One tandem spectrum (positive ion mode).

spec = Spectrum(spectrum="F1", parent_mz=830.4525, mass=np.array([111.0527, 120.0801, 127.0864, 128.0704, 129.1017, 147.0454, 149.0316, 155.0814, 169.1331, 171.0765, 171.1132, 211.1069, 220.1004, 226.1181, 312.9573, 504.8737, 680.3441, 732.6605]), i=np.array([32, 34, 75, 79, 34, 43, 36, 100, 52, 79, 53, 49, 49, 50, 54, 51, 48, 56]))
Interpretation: Low-mass fragments fit 171.0765 C7H11N2O3+, 169.1331 C9H17N2O+, 155.0814 C7H11N2O2+, 128.0704 C6H10NO2+, 127.0864 C6H11N2O+, 120.0801 C8H10N+. Often a marker: 120.0801 (phenylalanine immonium); isomers are possible. No formula scored well. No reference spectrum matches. RT 95 s. Energy setting: 35.

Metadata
Sample origin: Homo sapiens
MS platform: Obitrap ID-X Tribrid
Study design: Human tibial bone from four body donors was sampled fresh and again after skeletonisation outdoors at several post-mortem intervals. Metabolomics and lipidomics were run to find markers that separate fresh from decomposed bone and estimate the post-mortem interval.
Decomposition stage: Skeletonised
Method: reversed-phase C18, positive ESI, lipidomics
Time: 834 days post-mortem
Material: tibial bone
Clinical group: deceased body donor
Study: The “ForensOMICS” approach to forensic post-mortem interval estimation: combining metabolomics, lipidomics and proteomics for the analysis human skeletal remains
